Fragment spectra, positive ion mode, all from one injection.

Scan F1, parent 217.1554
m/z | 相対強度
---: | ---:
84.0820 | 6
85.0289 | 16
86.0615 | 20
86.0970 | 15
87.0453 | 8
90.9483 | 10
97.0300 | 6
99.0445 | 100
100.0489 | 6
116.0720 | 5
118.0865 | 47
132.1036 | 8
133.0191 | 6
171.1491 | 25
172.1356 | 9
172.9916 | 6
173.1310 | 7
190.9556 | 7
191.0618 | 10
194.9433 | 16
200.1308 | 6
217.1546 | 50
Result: Losses from the precursor: CH2O2 to 171.1491. Low-mass fragments fit 171.1491 C9H19N2O+, 118.0865 C5H12NO2+, 99.0445 C5H7O2+, 86.0970 C5H12N+, 85.0289 C4H5O2+. Commonly read as 86.0970 (leucine or isoleucine immonium), though other structures fit. Elutes at 0.5 min.

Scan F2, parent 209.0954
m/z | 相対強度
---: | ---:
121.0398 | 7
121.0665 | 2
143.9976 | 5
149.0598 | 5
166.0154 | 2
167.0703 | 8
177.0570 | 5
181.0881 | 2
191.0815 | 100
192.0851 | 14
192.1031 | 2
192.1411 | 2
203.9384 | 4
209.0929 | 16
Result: Probably not a sample metabolite as such: calcium adduct ion, CaC7H18N2ONa+. Elutes at 0.5 min.

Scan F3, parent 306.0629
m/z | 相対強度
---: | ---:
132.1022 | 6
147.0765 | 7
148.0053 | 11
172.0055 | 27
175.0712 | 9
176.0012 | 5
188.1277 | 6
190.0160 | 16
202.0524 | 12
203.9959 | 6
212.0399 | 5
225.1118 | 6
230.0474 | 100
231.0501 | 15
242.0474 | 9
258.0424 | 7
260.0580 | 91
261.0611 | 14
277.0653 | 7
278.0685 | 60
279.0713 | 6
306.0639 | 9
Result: Losses from the precursor: CO to 278.0685, CH2O2 to 260.0580. Low-mass fragments fit 132.1022 C6H14NO2+. Elutes at 0.6 min.

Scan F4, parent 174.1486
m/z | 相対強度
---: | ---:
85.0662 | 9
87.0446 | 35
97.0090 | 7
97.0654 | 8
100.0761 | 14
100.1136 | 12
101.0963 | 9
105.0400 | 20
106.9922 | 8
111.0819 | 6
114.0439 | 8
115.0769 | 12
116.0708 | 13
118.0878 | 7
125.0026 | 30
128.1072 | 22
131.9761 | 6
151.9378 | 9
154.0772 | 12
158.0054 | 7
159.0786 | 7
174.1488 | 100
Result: Likely formula C9H19NO2 ([M+H]+, ion C9H20NO2+). Elutes at 0.7 min.

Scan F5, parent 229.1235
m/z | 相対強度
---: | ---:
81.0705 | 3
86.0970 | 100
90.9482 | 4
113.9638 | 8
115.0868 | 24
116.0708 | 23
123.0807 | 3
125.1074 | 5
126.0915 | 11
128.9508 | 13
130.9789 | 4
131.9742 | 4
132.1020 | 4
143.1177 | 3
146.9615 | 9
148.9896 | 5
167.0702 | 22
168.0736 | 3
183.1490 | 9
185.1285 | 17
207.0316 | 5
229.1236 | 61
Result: Low-mass fragments fit 125.1074 C7H13N2+, 86.0970 C5H12N+. Commonly read as 86.0970 (leucine or isoleucine immonium), though other structures fit. Elutes at 0.7 min.

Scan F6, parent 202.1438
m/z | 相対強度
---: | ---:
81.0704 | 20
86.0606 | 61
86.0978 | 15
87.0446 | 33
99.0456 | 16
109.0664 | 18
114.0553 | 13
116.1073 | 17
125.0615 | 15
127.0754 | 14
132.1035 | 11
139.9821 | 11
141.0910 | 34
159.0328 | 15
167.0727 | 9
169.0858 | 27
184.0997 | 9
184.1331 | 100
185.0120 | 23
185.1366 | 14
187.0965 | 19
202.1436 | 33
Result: Likely formula C10H19NO3 ([M+H]+, ion C10H20NO3+). This scan alone may not settle the call. Elutes at 0.9 min.
Peaks: 81.0704 = C6H9+ | 86.0606 = C4H8NO+ | 87.0446 = C4H7O2+ | 114.0553 = C5H8NO2+ | 116.1073 = C6H14NO+ | 127.0754 = C7H11O2+ | 141.0910 = C8H13O2+ | 184.1331 = C10H18NO2+ | 202.1436 = C10H20NO3+ precursor

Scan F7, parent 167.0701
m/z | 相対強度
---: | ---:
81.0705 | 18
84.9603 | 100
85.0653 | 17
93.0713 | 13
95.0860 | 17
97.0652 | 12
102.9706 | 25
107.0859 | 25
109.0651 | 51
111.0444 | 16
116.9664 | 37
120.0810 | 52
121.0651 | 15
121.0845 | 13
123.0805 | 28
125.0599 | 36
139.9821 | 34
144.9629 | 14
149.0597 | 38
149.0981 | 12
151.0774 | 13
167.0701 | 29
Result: Losses from the precursor: H2O to 149.0597, C2H2O to 125.0599, CO2 to 123.0805, C3H2O3 to 81.0705. Low-mass fragments fit 125.0599 C7H9O2+, 123.0805 C8H11O+, 121.0651 C8H9O+, 111.0444 C6H7O2+, 109.0651 C7H9O+, 107.0859 C8H11+, 97.0652 C6H9O+, 95.0860 C7H11+, 85.0653 C5H9O+, 81.0705 C6H9+. Elutes at 1.1 min.

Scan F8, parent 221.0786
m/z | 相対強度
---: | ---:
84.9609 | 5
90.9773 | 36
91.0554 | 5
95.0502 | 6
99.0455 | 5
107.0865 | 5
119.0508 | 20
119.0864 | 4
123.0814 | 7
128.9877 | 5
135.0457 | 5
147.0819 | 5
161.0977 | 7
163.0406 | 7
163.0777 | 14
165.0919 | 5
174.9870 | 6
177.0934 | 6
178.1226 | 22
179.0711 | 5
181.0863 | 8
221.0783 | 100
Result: Not annotated. Elutes at 1.4 min.

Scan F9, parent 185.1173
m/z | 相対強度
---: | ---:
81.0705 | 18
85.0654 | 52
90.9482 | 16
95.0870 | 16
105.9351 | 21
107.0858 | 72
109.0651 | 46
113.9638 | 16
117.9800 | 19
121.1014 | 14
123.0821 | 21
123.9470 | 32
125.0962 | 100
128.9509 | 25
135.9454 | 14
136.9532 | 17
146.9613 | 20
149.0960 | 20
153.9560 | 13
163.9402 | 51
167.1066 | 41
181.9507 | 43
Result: Likely formula C10H16O3 ([M+H]+, ion C10H17O3+). This scan alone may not settle the call. Elutes at 1.4 min.
Peaks: 81.0705 = C6H9+ | 85.0654 = C5H9O+ | 107.0858 = C8H11+ | 109.0651 = C7H9O+ | 121.1014 = C9H13+ | 125.0962 = C8H13O+ | 149.0960 = C10H13O+ | 167.1066 = C10H15O2+

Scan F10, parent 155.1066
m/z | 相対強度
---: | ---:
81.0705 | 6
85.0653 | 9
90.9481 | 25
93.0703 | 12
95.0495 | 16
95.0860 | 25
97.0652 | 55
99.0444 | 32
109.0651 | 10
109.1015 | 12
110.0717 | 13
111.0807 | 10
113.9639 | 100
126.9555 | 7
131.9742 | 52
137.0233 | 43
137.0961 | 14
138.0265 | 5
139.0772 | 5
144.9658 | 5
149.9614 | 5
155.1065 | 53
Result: Likely formula C9H14O2 ([M+H]+, ion C9H15O2+). Elutes at 1.5 min.

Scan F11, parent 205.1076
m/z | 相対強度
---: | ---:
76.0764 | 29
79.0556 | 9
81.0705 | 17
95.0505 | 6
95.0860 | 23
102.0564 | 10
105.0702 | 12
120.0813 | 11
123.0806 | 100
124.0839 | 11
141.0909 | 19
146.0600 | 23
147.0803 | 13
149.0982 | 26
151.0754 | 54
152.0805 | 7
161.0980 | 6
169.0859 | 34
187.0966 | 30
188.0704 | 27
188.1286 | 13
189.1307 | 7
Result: Losses from the precursor: H2O to 187.0966, 2 H2O to 169.0859, 3 H2O to 151.0754, CH2O2 + H2O to 141.0909. Low-mass fragments fit 141.0909 C8H13O2+, 120.0813 C8H10N+, 95.0860 C7H11+, 81.0705 C6H9+, 76.0764 C3H10NO+. Elutes at 1.6 min.

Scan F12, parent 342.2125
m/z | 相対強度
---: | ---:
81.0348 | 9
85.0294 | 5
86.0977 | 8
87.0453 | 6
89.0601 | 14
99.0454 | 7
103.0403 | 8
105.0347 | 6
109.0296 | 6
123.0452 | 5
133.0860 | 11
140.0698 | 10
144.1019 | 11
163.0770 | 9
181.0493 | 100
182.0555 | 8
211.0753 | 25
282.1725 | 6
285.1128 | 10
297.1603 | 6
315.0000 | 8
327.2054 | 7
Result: Likely formula C14H28O8 ([M+NH4]+, ion C14H32NO8+). This scan alone may not settle the call. Elutes at 1.7 min.
Peaks: 85.0294 = C4H5O2+ | 89.0601 = C4H9O2+ | 133.0860 = C6H13O3+ | 181.0493 = C9H9O4+

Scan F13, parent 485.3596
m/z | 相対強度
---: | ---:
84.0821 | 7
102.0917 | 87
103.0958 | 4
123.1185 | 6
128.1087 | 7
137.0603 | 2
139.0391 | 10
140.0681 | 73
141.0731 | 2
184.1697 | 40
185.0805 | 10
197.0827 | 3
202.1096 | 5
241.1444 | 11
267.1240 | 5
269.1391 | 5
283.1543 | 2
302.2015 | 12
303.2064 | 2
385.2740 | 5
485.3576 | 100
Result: Likely formula C26H48N2O6 ([M+H]+, ion C26H49N2O6+). Elutes at 1.7 min.
Chance of each structure for C26H48N2O6 [M+H]+: CC1(C)CC(OC(=O)CCC(=O)OC2CC(C)(C)N(CCO)C(C)(C)C2)CC(C)(C)N1CCO, p=0.49 | CCON1C(C)(C)CC(OC(=O)CCC(=O)OC2CC(C)(C)N(OCC)C(C)(C)C2)CC1(C)C, p=0.05 | none of these, p=0.46
Peaks: 102.0917 = C5H12NO+ | 139.0391 = C7H7O3+ | 184.1697 = C11H22NO+ | 185.0805 = C9H13O4+ | 241.1444 = C13H21O4+ | 269.1391 = C14H21O5+ | 385.2740 = C25H37O3+ | 485.3576 = C26H49N2O6+ precursor

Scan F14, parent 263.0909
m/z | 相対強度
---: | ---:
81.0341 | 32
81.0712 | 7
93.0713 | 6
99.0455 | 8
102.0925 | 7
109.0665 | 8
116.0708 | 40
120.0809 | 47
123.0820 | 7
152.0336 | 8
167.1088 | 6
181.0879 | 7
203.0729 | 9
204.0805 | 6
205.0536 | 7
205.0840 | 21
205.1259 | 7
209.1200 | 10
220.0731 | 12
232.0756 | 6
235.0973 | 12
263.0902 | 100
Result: Losses from the precursor: CO to 235.0973. Low-mass fragments fit 120.0809 C8H10N+, 116.0708 C5H10NO2+, 81.0341 C5H5O+. Commonly read as 120.0809 (phenylalanine immonium), though other structures fit. Elutes at 1.8 min.

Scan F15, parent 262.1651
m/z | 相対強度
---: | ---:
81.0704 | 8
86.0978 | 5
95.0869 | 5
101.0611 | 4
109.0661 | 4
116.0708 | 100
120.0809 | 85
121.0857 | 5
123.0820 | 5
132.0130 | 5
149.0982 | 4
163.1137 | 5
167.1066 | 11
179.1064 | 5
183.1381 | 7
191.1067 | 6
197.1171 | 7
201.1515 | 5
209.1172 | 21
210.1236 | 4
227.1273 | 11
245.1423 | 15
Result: Tentative composition C12H24NO5+. Elutes at 2.0 min.
Peaks: 81.0704 = C6H9+ | 116.0708 = C5H10NO2+ | 120.0809 = C8H10N+ | 167.1066 = C10H15O2+ | 179.1064 = C11H15O2+ | 183.1381 = C11H19O2+ | 191.1067 = C12H15O2+ | 197.1171 = C11H17O3+ | 209.1172 = C12H17O3+ | 227.1273 = C12H19O4+

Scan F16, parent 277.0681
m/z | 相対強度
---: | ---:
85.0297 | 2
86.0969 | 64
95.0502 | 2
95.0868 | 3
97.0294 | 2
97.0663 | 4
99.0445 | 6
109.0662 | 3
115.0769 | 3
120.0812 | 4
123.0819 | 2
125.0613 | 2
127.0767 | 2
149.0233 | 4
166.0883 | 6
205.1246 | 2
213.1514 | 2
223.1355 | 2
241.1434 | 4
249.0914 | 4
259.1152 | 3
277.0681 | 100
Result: Low-mass fragments fit 99.0445 C5H7O2+. Elutes at 2.2 min.

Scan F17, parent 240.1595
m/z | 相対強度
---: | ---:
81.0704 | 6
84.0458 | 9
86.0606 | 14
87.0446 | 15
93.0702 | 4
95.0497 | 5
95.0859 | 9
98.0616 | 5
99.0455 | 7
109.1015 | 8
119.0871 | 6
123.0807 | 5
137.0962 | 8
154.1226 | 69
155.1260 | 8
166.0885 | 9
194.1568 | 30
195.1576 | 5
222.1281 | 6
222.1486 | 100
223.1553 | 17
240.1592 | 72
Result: Likely formula C13H21NO3 ([M+H]+, ion C13H22NO3+). Elutes at 3.1 min.
Peaks: 81.0704 = C6H9+ | 86.0606 = C4H8NO+ | 87.0446 = C4H7O2+ | 93.0702 = C7H9+ | 95.0497 = C6H7O+ | 95.0859 = C7H11+ | 109.1015 = C8H13+ | 123.0807 = C8H11O+ | 137.0962 = C9H13O+ | 154.1226 = C9H16NO+ | 222.1486 = C13H20NO2+ | 240.1592 = C13H22NO3+ precursor

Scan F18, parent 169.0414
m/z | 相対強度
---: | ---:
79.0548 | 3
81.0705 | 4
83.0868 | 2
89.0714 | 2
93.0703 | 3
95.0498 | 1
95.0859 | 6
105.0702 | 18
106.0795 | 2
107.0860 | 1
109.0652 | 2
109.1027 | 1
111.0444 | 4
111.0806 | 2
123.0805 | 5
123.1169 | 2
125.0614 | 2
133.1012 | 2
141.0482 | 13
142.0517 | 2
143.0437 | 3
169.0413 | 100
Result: Low-mass fragments fit 109.0652 C7H9O+, 105.0702 C8H9+, 95.0498 C6H7O+, 93.0703 C7H9+, 81.0705 C6H9+, 79.0548 C6H7+. Elutes at 3.2 min.

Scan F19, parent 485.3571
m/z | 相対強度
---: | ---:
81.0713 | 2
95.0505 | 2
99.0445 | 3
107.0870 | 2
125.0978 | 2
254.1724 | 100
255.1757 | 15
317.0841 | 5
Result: Tentatively N,N-bis(2-hydroxyethyl)octanamide, CCCCCCCC(=O)N(CCO)CCO (C12H25NO3, [2M+Na]+). Class: Fatty Acyls. Another ion of the same compound would help confirm this. Elutes at 3.3 min.
Peaks: 254.1724 = C12H25NNaO3+

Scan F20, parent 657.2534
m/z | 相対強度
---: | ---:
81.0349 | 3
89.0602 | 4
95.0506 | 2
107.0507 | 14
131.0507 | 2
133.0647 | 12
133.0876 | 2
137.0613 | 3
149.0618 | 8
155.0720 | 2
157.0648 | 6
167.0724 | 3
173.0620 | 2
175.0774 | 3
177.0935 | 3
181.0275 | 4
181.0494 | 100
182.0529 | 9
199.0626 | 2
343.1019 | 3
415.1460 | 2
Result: Ion formula C34H41O13+; adduct and structure open. This scan alone may not settle the call. Elutes at 3.4 min.
Peaks: 133.0647 = C9H9O+ | 157.0648 = C11H9O+ | 181.0494 = C9H9O4+

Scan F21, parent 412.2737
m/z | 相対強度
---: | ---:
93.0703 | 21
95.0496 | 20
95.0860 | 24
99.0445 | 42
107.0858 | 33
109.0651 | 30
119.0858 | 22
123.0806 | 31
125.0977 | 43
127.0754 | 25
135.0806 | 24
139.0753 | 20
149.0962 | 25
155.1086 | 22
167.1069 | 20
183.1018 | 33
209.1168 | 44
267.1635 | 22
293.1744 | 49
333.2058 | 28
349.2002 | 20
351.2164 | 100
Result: Low-mass fragments fit 149.0962 C10H13O+, 135.0806 C9H11O+, 127.0754 C7H11O2+, 123.0806 C8H11O+, 119.0858 C9H11+, 109.0651 C7H9O+, 107.0858 C8H11+, 99.0445 C5H7O2+, 95.0860 C7H11+, 95.0496 C6H7O+, 93.0703 C7H9+. Elutes at 3.5 min.

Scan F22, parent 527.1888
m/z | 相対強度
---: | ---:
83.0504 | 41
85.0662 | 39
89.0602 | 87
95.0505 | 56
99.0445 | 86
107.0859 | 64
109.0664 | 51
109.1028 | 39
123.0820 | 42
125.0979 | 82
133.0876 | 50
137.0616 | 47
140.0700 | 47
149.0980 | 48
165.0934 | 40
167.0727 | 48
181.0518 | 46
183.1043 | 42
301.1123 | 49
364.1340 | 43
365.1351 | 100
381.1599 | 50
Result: Low-mass fragments fit 107.0859 C8H11+, 99.0445 C5H7O2+, 89.0602 C4H9O2+. Commonly read as 89.0602 (polyethylene glycol unit), though other structures fit. Elutes at 3.7 min.

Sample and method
Sample origin: Homo sapiens
Instrument: Q Exactive
Preparation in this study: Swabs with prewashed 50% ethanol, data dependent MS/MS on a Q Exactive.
Material: skin or object surface swab
Extract: 50% ethanol swab
Data set: MS Group 4 Person 4.1 through 4.4
